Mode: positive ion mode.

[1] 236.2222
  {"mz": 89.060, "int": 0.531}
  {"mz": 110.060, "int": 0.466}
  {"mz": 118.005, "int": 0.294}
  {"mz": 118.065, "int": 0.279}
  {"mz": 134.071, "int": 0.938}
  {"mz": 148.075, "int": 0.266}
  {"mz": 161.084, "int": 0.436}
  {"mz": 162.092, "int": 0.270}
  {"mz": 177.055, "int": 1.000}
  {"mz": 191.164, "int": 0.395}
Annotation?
Precursor loses C2H7N to 191.164. No formula scored well. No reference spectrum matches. Retention time: 3.5 min.

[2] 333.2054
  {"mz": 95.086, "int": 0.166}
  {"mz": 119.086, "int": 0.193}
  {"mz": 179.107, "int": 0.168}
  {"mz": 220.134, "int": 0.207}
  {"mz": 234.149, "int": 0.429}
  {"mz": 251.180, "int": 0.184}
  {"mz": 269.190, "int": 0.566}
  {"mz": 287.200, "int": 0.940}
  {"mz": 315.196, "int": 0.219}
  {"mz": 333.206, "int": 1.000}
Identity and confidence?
[M+H]+ of C20H28O4; best candidate, uncertain: CC(C)(O)c1ccc2c(c1)C(O)CC1C(C)(C(=O)O)CCCC21C. Confidence 0.52. Retention time: 3.5 min.
Chance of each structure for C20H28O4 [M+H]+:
- CC(C)(O)c1ccc2c(c1)C(O)CC1C(C)(C(=O)O)CCCC21C 0.52
- Gibberellin A12, C=C1CC23CC1CCC2C1(C)CCCC(C)(C(=O)O)C1C3C(=O)O 0.16
- C=C1C(=O)OC23CCC4C(C)(C(=O)O)CCCC4(C)C2CCC1C3 0.03
- something else 0.29
Peak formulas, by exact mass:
- m/z 95.086 C7H11+
- m/z 119.086 C9H11+
- m/z 179.107 C11H15O2+
- m/z 251.180 C19H23+ (loss of CH6O4)
- m/z 269.190 C19H25O+ (loss of CH2O2 + H2O)
- m/z 287.200 C19H27O2+ (loss of CH2O2)
- m/z 315.196 C20H27O3+ (loss of H2O)
- m/z 333.206 C20H29O4+ (precursor)

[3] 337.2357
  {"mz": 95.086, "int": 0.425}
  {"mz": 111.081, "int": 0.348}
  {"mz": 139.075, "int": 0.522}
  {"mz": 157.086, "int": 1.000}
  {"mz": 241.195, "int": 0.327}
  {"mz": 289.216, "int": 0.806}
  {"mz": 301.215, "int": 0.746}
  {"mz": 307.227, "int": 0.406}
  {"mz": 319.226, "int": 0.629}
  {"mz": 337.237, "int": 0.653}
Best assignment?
Tentative composition C20H33O4+. Confidence 0.86. Retention time: 3.5 min.
Peak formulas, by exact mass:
- m/z 95.086 C7H11+
- m/z 111.081 C7H11O+
- m/z 139.075 C8H11O2+
- m/z 157.086 C8H13O3+
- m/z 241.195 C18H25+ (loss of C2H8O4)
- m/z 289.216 C19H29O2+ (loss of CH4O2)
- m/z 301.215 C20H29O2+ (loss of 2 H2O)
- m/z 307.227 C19H31O3+ (loss of CH2O)
- m/z 319.226 C20H31O3+ (loss of H2O)
- m/z 337.237 C20H33O4+ (precursor)

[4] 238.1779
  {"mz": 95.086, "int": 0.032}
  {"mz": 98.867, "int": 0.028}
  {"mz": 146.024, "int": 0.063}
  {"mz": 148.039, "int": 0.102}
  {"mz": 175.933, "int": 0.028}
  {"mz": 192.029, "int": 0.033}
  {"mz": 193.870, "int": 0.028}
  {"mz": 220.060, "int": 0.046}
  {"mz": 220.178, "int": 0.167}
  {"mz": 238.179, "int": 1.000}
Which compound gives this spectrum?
Ion formula C12H25NNaO2+; adduct and structure open. Another ion of the same compound would help confirm this. Retention time: 3.5 min.

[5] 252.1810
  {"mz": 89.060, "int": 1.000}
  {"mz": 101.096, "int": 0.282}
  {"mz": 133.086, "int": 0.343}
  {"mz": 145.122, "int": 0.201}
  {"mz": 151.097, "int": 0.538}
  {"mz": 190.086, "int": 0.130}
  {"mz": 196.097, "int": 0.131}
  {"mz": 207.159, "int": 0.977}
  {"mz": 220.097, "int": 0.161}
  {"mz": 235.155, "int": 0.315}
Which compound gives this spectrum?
[M+NH4]+ of C11H22O5; a weak lead is 2-[2-(2-butoxyethoxy)ethoxy]ethyl formate, CCCCOCCOCCOCCOC=O or something close to it. Confidence 0.51. Retention time: 3.5 min.
Chance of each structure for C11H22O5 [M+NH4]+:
- 2-[2-(2-butoxyethoxy)ethoxy]ethyl formate, CCCCOCCOCCOCCOC=O 0.42
- something else 0.58
Peak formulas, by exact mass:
- m/z 89.060 C4H9O2+
- m/z 101.096 C6H13O+
- m/z 133.086 C6H13O3+
- m/z 145.122 C8H17O2+
- m/z 151.097 C6H15O4+
- m/z 207.159 C10H23O4+ (loss of CH3NO)
- m/z 235.155 C11H23O5+ (loss of NH3)

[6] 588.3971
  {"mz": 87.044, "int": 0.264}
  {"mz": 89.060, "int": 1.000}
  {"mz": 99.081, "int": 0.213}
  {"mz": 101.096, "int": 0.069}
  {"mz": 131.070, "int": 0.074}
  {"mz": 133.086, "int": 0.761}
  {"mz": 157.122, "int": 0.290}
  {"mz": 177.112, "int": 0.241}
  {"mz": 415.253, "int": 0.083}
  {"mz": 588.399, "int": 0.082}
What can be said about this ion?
C27H58NO12+; most likely C27H54O12 as [M+NH4]+. No structure assigned. Confidence 0.88. Retention time: 3.5 min.
Chance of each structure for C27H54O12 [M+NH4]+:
- CC(C)OCCOCCOCCOCCOCCOCCOCCOCCOCCOCC(=O)OC(C)(C)C 0.19
- something else 0.81
Peak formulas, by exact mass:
- m/z 87.044 C4H7O2+
- m/z 89.060 C4H9O2+
- m/z 99.081 C6H11O+
- m/z 101.096 C6H13O+
- m/z 131.070 C6H11O3+
- m/z 133.086 C6H13O3+
- m/z 157.122 C9H17O2+
- m/z 177.112 C8H17O4+
- m/z 415.253 C18H39O10+
- m/z 588.399 C27H58NO12+ (precursor)

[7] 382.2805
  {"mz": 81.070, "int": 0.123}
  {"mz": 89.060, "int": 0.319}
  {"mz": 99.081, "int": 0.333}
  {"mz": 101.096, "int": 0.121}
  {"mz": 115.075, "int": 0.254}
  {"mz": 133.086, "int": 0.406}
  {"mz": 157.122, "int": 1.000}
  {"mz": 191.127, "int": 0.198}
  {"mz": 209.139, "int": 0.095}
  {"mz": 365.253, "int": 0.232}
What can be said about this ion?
C18H40NO7+; most likely C18H36O7 as [M+NH4]+. No structure assigned. This scan alone may not settle the call. Confidence 0.83. Retention time: 3.5 min.
Peak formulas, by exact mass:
- m/z 81.070 C6H9+
- m/z 89.060 C4H9O2+
- m/z 99.081 C6H11O+
- m/z 101.096 C6H13O+
- m/z 115.075 C6H11O2+
- m/z 133.086 C6H13O3+
- m/z 157.122 C9H17O2+
- m/z 191.127 C9H19O4+
- m/z 209.139 C9H21O5+
- m/z 365.253 C18H37O7+ (loss of NH3)

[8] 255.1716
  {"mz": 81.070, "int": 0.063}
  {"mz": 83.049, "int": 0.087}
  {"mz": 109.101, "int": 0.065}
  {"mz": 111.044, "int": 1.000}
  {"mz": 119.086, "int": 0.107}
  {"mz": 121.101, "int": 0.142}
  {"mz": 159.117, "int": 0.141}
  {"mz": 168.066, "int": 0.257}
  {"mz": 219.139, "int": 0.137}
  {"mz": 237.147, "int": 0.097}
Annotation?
Tentative composition C13H23N2O3+. The call may need more than this one scan. Confidence 0.56. Retention time: 3.5 min.
Peak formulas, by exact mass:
- m/z 81.070 C6H9+
- m/z 83.049 C5H7O+
- m/z 109.101 C8H13+
- m/z 111.044 C6H7O2+
- m/z 119.086 C9H11+
- m/z 121.101 C9H13+
- m/z 159.117 C12H15+ (loss of CH8N2O3)
- m/z 168.066 C8H10NO3+ (loss of C5H13N)

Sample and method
Species: Amycolatopsis
MS platform: Q-Exactive
Preparation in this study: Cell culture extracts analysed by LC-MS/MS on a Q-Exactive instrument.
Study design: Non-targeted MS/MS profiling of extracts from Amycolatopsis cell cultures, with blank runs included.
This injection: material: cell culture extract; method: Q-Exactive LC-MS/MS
Title: Amycolatopsis Extracts
